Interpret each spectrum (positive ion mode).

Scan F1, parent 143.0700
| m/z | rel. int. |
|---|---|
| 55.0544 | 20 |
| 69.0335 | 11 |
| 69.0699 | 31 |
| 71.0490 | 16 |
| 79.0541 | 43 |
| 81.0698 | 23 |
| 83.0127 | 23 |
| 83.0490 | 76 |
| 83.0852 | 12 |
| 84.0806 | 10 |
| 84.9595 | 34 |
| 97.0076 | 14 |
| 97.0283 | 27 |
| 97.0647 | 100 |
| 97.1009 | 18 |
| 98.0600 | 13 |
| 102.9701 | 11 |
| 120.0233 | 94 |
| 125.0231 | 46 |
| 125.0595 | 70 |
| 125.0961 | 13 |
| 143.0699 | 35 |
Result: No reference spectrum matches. No confident formula. Mass differences fit H2O to 125.0595, CH2O2 to 97.0647, C2H4O2 to 83.0490, CH2O2 + H2O to 79.0541. Low-mass fragments fit 125.0595 C7H9O2+, 98.0600 C5H8NO+, 97.0647 C6H9O+, 97.0283 C5H5O2+, 83.0852 C6H11+, 83.0490 C5H7O+, 83.0127 C4H3O2+, 81.0698 C6H9+, 79.0541 C6H7+, 71.0490 C4H7O+, 69.0699 C5H9+, 69.0335 C4H5O+, 55.0544 C4H7+. Retention time: 138 s.

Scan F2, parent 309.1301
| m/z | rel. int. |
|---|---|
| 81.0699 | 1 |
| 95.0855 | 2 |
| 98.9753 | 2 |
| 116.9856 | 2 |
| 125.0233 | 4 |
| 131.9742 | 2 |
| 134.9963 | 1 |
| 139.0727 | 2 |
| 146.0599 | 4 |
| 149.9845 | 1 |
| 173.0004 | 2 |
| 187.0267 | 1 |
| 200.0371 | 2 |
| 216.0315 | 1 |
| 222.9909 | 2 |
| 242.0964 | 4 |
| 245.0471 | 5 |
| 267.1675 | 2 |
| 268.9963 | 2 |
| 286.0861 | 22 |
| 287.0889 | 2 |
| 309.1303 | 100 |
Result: The ion is C14H22NaO6+. This scan alone may not settle the call. Retention time: 139 s.

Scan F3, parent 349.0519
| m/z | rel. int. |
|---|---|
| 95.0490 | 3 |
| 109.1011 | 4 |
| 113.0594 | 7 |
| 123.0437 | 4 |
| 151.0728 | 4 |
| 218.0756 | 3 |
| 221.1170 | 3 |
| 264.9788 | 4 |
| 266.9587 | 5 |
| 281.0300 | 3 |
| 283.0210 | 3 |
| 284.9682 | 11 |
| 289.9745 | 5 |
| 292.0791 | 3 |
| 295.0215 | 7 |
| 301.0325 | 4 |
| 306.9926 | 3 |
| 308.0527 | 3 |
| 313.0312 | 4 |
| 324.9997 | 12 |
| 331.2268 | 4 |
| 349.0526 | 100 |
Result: Best ion formula, uncertain: C14H14NaO9+. Another ion of the same compound would help confirm this. Retention time: 139 s.

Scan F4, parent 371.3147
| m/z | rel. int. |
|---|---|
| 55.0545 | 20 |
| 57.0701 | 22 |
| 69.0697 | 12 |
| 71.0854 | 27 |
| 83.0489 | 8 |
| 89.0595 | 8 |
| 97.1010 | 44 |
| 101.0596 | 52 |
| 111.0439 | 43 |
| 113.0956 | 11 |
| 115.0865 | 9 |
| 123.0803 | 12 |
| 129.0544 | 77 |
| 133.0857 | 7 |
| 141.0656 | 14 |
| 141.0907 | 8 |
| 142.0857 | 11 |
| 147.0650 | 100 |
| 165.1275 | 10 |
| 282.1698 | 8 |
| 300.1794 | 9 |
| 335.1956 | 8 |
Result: Likely Di(2-ethylhexyl) adipate, CCCCC(CC)COC(=O)CCCCC(=O)OCC(CC)CCCC (C22H42O4, [M+H]+). Class: Fatty Acyls. Estimated probability 0.85. Retention time: 140 s.
Peak formulas, by exact mass: 55.0545 = C4H7+; 57.0701 = C4H9+ (piece *CCCC); 69.0697 = C5H9+; 71.0854 = C5H11+; 83.0489 = C5H7O+; 97.1010 = C7H13+; 101.0596 = C5H9O2+; 111.0439 = C6H7O2+; 113.0956 = C7H13O+; 123.0803 = C8H11O+; 129.0544 = C6H9O3+; 141.0907 = C8H13O2+; 147.0650 = C6H11O4+; 165.1275 = C11H17O+
Ranked candidates for C22H42O4 [M+H]+: 85% Di(2-ethylhexyl) adipate, CCCCC(CC)COC(=O)CCCCC(=O)OCC(CC)CCCC; 15% something else

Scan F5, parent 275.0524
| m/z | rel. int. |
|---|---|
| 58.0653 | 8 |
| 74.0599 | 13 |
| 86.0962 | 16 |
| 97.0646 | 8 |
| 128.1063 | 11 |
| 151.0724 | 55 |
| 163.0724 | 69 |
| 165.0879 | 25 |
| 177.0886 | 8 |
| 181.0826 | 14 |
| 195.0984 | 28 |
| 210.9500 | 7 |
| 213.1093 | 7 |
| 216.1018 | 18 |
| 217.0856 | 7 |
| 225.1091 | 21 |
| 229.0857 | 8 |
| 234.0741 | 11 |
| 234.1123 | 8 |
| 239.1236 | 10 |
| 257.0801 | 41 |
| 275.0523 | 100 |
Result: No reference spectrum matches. No confident formula. Low-mass fragments fit 97.0646 C6H9O+, 74.0599 C3H8NO+, 58.0653 C3H8N+. Retention time: 140 s.

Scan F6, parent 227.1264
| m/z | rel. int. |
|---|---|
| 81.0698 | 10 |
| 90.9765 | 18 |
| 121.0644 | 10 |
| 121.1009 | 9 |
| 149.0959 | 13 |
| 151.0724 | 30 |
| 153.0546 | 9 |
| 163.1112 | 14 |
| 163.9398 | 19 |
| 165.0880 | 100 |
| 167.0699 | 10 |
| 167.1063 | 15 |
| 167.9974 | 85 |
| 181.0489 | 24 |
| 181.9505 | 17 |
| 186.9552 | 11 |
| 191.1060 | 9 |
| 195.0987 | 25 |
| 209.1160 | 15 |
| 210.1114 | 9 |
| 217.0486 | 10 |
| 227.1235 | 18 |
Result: Best ion formula, uncertain: C12H19O4+. This scan alone may not settle the call. Some main peaks are unassigned, so the spectrum may be mixed. Retention time: 141 s.

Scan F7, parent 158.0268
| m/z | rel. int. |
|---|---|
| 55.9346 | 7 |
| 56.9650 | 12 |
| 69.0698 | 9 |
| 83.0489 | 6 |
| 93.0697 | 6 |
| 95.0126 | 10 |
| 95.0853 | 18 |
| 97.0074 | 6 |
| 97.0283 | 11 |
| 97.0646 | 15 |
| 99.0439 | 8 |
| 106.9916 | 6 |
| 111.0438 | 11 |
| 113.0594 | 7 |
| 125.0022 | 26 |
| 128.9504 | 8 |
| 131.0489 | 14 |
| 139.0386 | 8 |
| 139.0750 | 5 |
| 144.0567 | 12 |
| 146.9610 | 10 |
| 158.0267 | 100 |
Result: Best ion formula, uncertain: C6H8NO2S+. This spectrum alone may not be enough to confirm it. Retention time: 142 s.

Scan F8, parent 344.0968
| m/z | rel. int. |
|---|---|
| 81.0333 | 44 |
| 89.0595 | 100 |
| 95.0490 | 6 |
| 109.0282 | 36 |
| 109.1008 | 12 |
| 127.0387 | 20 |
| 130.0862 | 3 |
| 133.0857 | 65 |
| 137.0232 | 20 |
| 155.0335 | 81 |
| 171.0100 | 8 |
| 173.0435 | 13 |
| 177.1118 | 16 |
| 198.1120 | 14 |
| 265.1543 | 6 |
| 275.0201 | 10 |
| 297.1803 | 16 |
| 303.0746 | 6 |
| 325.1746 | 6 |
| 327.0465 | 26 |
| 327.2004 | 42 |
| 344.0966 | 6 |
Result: Ion C14H18NO9+, likely [M+NH4]+ of C14H14O9; structure open. This scan alone may not settle the call. Estimated probability 0.73. Retention time: 142 s.
Peak formulas, by exact mass: 81.0333 = C5H5O+; 89.0595 = C4H9O2+; 95.0490 = C6H7O+; 109.0282 = C6H5O2+; 109.1008 = C8H13+; 127.0387 = C6H7O3+; 133.0857 = C6H13O3+; 137.0232 = C7H5O3+; 155.0335 = C7H7O4+; 173.0435 = C7H9O5+; 198.1120 = C10H16NO3+; 344.0966 = C14H18NO9+ precursor

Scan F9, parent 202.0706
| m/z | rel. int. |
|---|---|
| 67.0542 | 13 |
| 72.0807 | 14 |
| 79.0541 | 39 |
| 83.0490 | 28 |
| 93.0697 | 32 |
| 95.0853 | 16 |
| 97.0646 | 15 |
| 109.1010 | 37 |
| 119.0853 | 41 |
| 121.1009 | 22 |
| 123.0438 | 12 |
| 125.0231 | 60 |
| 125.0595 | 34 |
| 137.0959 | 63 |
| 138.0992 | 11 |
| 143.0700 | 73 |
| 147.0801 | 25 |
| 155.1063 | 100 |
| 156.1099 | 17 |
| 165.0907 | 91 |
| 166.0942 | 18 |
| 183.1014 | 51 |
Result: Best ion formula, uncertain: C8H12NO5+. Some main peaks are unassigned, so the spectrum may be mixed. Retention time: 143 s.

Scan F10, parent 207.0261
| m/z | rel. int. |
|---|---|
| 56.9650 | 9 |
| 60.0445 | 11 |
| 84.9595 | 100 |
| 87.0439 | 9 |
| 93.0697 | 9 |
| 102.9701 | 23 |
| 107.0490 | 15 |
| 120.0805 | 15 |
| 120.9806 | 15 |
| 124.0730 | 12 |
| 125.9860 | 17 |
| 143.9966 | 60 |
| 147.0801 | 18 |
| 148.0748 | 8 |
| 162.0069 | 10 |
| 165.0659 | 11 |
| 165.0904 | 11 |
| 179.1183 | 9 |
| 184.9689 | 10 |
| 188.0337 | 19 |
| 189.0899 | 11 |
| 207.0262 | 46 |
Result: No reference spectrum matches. No confident formula. Low-mass fragments fit 107.0490 C7H7O+, 87.0439 C4H7O2+, 60.0445 C2H6NO+. Retention time: 143 s.

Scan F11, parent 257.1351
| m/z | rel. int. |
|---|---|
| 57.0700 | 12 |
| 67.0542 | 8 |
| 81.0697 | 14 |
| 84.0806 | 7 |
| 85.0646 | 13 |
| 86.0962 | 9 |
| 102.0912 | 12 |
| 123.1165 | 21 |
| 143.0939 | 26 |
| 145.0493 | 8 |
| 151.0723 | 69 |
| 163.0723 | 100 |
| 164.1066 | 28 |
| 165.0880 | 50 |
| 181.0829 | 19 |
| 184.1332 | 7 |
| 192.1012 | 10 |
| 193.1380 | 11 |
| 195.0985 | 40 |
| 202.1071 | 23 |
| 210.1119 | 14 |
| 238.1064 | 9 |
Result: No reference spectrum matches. No confident formula. Low-mass fragments fit 164.1066 C10H14NO+, 86.0962 C5H12N+, 85.0646 C5H9O+, 81.0697 C6H9+, 67.0542 C5H7+, 57.0700 C4H9+. Retention time: 145 s.

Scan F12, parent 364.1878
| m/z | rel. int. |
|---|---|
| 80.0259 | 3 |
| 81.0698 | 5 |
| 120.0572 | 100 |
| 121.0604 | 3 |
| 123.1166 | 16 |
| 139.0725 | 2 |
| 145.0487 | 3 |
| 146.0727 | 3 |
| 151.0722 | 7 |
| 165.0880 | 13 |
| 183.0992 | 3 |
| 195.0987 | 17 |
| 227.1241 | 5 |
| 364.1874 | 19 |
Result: Ion C17H31ClNO5+, likely [M+H]+ of C17H30ClNO5; structure open. Estimated probability 0.79. Retention time: 146 s.
Peak formulas, by exact mass: 81.0698 = C6H9+; 120.0572 = C5H11ClN+; 123.1166 = C9H15+; 364.1874 = C17H31ClNO5+ precursor
Ranked candidates for C17H30ClNO5 [M+H]+: 18% CC1(C)CC(OC(=O)CCC(=O)OCCO)CC(C)(C)N1CCCl (in silico); 82% something else

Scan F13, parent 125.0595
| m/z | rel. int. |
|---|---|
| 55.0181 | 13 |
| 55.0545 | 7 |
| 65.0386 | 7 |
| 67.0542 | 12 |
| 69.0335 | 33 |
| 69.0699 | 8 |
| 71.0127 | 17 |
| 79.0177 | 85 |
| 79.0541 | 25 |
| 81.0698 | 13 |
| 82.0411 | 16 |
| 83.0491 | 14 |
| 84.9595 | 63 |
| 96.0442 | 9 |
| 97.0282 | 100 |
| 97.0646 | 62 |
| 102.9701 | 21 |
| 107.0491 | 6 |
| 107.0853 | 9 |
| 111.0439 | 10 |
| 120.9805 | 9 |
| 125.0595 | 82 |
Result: Ion C7H9O2+, likely [M+H]+ of C7H8O2; structure open. Estimated probability 0.76. Retention time: 146 s.
Peak formulas, by exact mass: 55.0181 = C3H3O+ (loss of C4H6O); 55.0545 = C4H7+ (loss of C3H2O2); 65.0386 = C5H5+ (loss of C2H4O2); 67.0542 = C5H7+ (loss of C2H2O2); 69.0335 = C4H5O+ (loss of C3H4O); 69.0699 = C5H9+ (loss of C2O2); 71.0127 = C3H3O2+ (loss of C4H6); 79.0177 = C5H3O+ (loss of C2H6O); 79.0541 = C6H7+ (loss of CH2O2); 81.0698 = C6H9+ (loss of CO2); 83.0491 = C5H7O+ (loss of C2H2O); 97.0282 = C5H5O2+ (loss of C2H4); 97.0646 = C6H9O+ (loss of CO); 107.0491 = C7H7O+ (loss of H2O); 111.0439 = C6H7O2+ (loss of CH2); 125.0595 = C7H9O2+ precursor
Ranked candidates for C7H8O2 [M+H]+: 6% Gastrodigenin, OCc1ccc(O)cc1; 4% Methylhydroquinone, Cc1cc(O)ccc1O; 4% 3-hydroxybenzyl alcohol, OCc1cccc(O)c1; 86% something else

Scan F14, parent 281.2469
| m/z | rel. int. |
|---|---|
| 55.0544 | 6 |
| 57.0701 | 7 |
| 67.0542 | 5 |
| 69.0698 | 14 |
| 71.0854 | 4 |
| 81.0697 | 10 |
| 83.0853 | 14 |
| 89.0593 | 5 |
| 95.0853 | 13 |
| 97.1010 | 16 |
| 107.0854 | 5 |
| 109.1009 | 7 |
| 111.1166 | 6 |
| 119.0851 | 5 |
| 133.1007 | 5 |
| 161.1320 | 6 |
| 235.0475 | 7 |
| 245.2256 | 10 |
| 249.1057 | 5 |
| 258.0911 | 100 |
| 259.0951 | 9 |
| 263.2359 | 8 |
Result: The ion is C18H33O2+. Some main peaks are unassigned, so the spectrum may be mixed. Retention time: 147 s.

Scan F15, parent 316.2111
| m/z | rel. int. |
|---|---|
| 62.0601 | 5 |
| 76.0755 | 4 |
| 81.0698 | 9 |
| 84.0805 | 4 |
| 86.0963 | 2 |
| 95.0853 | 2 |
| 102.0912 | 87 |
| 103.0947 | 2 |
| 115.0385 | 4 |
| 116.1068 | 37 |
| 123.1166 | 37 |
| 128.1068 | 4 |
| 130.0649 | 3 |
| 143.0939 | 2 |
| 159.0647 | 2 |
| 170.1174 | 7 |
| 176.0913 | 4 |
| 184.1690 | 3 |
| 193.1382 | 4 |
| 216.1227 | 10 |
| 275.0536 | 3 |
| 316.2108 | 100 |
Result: Tentatively COC(=O)CCC(=O)OCCN1C(C)(C)CC(O)CC1(C)C or a related isomer (C16H29NO5, [M+H]+). Estimated probability 0.52. Retention time: 148 s.
Peak formulas, by exact mass: 62.0601 = C2H8NO+; 76.0755 = C3H10NO+; 81.0698 = C6H9+; 84.0805 = C5H10N+; 102.0912 = C5H12NO+; 115.0385 = C5H7O3+; 116.1068 = C6H14NO+; 123.1166 = C9H15+; 128.1068 = C7H14NO+; 170.1174 = C9H16NO2+; 176.0913 = C7H14NO4+; 216.1227 = C10H18NO4+; 316.2108 = C16H30NO5+ precursor
Ranked candidates for C16H29NO5 [M+H]+: 21% COC(=O)CCC(=O)OCCN1C(C)(C)CC(O)CC1(C)C; 6% C=C(CC(=O)OC)OOCCN1C(C)(C)CC(O)CC1(C)C; 5% COC(=O)CCC(=O)OCCN1C(C)(C)CCC(O)C1(C)C; 3% COC(=O)CCC(=O)OC1CC(C)(C)N(CCO)C(C)(C)C1 (in silico); 65% something else

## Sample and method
Organism: Alternaria
Acquired on: Q Exactive
Method: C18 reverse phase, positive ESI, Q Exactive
Material: fungal culture extract
Extract: ethyl acetate
Time: 3 weeks
Project: Chemical and Genetic Fungal Diversity
Keywords: LCMS, ALTERNARIA
Accession: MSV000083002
